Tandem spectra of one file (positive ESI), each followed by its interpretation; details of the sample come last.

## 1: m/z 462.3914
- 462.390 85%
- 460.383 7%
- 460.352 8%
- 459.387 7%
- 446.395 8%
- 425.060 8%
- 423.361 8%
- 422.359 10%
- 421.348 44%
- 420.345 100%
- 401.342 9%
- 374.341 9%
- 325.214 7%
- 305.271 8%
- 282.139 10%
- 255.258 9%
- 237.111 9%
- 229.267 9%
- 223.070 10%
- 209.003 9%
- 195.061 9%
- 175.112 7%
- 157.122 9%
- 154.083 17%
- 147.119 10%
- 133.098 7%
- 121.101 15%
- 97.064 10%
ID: Neutral losses: C3H6 to 420.345. Fragments with one fitting formula: 157.122 C9H17O2+, 121.101 C9H13+. No confident formula. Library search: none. tR 595 s.

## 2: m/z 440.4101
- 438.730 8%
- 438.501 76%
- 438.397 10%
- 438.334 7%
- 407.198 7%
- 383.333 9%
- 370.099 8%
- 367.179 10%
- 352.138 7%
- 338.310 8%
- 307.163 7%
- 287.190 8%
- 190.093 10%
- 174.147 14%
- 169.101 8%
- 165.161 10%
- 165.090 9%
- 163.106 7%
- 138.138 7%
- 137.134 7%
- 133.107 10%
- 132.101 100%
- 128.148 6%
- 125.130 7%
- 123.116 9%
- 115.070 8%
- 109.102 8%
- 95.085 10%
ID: Best ion formula, uncertain: C27H54NO3+. This scan alone may not settle the call. tR 596 s.

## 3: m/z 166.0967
- 152.078 7%
- 127.059 7%
- 126.019 5%
- 125.087 12%
- 124.087 100% C6H10N3+ (C2H2O lost)
- 123.093 6%
- 121.090 9%
- 121.070 9%
- 109.071 7%
- 107.060 21% C6H7N2+ (C2H5NO lost)
ID: Likely formula C8H11N3O ([M+H]+, ion C8H12N3O+). This scan alone may not settle the call. tR 598 s.

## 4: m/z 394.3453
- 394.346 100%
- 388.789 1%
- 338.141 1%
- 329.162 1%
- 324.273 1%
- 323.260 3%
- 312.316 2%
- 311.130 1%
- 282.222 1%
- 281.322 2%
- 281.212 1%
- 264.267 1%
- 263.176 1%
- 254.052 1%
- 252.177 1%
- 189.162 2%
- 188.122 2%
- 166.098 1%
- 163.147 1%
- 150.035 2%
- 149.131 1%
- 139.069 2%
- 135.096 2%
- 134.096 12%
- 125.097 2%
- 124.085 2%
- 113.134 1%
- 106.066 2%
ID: Best ion formula, uncertain: C28H44N+. This scan alone may not settle the call. tR 599 s.

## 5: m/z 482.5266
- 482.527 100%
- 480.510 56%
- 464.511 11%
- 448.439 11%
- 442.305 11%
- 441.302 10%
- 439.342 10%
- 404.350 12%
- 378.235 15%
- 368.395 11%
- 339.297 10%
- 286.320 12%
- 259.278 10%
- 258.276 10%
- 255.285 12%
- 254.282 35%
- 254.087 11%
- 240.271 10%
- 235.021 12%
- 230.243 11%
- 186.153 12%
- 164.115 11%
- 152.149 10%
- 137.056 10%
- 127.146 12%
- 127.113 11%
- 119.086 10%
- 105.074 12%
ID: Ion formula C32H68NO+; adduct and structure open. This scan alone may not settle the call. tR 606 s.

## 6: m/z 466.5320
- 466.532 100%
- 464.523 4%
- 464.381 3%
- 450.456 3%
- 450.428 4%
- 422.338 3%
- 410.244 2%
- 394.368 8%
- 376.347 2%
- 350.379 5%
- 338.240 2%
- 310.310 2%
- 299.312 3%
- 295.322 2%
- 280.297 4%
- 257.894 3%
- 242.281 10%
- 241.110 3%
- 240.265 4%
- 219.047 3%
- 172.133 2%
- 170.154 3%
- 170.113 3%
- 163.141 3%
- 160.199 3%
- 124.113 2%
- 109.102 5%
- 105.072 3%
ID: Best ion formula, uncertain: C32H68N+. tR 607 s.

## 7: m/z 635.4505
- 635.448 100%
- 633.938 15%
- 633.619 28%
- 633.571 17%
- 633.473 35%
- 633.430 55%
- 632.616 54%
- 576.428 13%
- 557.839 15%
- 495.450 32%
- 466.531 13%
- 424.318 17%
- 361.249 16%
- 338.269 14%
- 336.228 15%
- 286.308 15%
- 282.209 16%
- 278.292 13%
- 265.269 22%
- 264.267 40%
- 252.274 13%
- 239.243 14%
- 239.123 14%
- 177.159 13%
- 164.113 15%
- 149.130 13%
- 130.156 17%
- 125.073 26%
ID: No confident formula. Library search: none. tR 611 s.

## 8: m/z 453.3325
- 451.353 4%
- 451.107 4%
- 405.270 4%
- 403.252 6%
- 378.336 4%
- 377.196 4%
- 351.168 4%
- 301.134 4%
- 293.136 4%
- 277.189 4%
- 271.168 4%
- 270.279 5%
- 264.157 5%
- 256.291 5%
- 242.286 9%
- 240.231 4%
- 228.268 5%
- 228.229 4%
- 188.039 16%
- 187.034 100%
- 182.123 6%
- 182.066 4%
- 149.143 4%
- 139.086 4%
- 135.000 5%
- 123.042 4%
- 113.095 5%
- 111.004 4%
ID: Best ion formula, uncertain: C30H45O3+. This scan alone may not settle the call. Some main peaks are unassigned, so the spectrum may be mixed. tR 616 s.

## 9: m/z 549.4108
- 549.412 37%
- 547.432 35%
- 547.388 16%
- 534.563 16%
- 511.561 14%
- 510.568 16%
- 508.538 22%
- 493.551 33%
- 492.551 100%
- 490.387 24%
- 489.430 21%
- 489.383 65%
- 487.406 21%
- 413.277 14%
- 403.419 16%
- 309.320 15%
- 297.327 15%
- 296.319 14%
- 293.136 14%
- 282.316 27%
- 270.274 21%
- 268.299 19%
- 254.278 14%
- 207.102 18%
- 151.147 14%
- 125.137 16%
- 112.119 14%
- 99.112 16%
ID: Best ion formula, uncertain: C33H57O6+. This scan alone may not settle the call. Some main peaks are unassigned, so the spectrum may be mixed. tR 617 s.

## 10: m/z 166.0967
- 150.108 5%
- 150.067 6%
- 141.071 9%
- 136.090 7%
- 131.067 7%
- 125.088 15%
- 124.109 8%
- 124.087 100% C6H10N3+ (C2H2O lost)
- 123.080 14%
- 120.084 5%
- 119.075 6%
- 117.053 5%
- 111.090 9%
- 111.056 7%
- 108.064 10%
- 107.061 16% C6H7N2+ (C2H5NO lost)
- 105.044 7% C6H5N2+ (C2H7NO lost)
- 96.069 9%
ID: Likely formula C8H11N3O ([M+H]+, ion C8H12N3O+). This scan alone may not settle the call. tR 629 s.

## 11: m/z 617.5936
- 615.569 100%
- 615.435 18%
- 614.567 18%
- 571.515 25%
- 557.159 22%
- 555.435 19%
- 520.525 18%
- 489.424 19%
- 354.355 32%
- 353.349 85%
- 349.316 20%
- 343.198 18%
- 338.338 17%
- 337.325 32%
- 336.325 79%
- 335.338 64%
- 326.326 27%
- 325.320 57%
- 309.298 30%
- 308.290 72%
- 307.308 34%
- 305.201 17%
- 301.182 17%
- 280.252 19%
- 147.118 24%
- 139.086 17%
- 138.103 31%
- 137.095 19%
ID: Best ion formula, uncertain: C40H77N2O2+. This scan alone may not settle the call. tR 636 s.

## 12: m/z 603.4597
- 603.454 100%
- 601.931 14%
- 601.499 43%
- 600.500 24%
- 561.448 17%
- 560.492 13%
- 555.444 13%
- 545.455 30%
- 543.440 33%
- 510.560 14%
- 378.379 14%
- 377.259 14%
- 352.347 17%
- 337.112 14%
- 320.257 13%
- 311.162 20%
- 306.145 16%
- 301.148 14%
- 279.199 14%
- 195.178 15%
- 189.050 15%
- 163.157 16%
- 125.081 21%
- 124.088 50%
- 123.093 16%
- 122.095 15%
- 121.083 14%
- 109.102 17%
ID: Neutral losses: C2H2O to 561.448, C2H4O2 to 543.440. No confident formula. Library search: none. tR 639 s.

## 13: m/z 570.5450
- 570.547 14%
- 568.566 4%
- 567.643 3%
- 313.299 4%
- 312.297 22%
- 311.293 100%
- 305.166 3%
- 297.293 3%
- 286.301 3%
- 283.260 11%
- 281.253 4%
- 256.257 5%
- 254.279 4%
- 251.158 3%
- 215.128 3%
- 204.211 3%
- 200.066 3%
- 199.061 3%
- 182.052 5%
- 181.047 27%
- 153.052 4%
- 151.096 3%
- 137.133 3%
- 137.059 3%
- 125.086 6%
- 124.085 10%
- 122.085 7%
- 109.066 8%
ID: Fragments with one fitting formula: 109.066 C7H9O+. Ranked ion formulas (unconfirmed): C35H72NO4+ (28% of fragment height). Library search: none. tR 643 s.

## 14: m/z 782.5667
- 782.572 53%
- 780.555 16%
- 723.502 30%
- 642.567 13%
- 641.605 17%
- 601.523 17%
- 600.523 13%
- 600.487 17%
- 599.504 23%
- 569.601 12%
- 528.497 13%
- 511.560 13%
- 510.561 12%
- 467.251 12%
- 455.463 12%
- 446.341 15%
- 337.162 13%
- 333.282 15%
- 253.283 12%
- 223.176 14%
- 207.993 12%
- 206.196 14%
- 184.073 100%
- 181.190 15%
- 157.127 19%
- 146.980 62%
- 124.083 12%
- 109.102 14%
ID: Tentatively the lipid PC 36:4 (C44H80NO8P, [M+H]+). tR 643 s.

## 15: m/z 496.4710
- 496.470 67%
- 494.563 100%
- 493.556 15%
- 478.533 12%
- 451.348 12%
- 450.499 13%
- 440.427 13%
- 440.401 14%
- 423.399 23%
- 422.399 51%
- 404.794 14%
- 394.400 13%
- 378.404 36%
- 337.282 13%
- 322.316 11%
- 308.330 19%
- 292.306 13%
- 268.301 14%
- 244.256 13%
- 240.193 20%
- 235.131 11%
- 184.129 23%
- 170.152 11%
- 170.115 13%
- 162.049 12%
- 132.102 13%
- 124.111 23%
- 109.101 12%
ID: Fragments with one fitting formula: 132.102 C6H14NO2+, 124.111 C8H14N+, 109.101 C8H13+. No confident formula. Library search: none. tR 644 s.

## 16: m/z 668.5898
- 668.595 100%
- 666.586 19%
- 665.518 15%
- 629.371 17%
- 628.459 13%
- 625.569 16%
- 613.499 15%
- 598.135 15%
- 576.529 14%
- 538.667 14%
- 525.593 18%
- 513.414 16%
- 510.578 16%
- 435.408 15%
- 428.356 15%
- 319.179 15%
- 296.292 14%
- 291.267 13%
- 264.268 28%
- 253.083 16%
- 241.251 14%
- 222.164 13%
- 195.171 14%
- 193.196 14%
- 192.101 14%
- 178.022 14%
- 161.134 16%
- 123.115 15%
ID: Best ion formula, uncertain: C42H79NNaO3+. This ion alone may not settle the call. tR 646 s.

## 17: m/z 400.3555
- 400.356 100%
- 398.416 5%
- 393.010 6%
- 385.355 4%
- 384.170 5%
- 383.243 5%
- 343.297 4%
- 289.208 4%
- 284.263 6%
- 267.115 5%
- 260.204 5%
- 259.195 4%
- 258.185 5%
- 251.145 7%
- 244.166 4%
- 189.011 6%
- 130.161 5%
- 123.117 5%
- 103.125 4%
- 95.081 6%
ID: Best ion formula, uncertain: C27H46NO+. This scan alone may not settle the call. tR 653 s.

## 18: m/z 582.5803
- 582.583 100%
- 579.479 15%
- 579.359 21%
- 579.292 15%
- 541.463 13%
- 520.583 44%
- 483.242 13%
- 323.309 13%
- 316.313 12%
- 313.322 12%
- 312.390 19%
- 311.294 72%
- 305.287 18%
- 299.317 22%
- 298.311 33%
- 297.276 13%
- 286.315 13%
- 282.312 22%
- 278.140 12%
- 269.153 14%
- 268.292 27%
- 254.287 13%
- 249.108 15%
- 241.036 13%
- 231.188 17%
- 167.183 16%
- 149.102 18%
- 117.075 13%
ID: Ranked ion formulas (unconfirmed): C37H76NO3+ (32% of fragment height). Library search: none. tR 658 s.

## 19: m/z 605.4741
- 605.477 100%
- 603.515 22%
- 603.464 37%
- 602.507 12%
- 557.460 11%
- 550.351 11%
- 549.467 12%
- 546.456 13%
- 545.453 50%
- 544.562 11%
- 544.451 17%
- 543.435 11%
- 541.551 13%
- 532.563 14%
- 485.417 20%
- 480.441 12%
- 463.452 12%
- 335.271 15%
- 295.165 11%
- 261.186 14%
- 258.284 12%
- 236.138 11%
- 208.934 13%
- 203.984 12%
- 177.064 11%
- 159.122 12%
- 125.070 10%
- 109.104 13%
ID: [M+H-H2O]+ of C37H66O7; a weak lead is Uvarigrandin A, CCCCCCCCCCC(O)C1CCC(C2CCC(C(O)CCCCCCCCCC(O)CCC3=CC(C)OC3=O)O2)O1 or something close to it. tR 666 s.

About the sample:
Organism or sample type: Homo sapiens
MS platform: maXis
Study design: Sputum from cystic fibrosis patients was cultured at different pH values (5 to 8.5) to see how pH changes the sputum metabolome. Each patient sample is compared across the pH series, with uncultured sputum and a control series (Con) also included.
Clinical group: cystic fibrosis
Dose: pH 8.5
Material: cystic fibrosis sputum
Treatment: culture in medium at set pH
Study: WinCF pH Experiment Dec 2015
Tags: Cystic Fibrosis
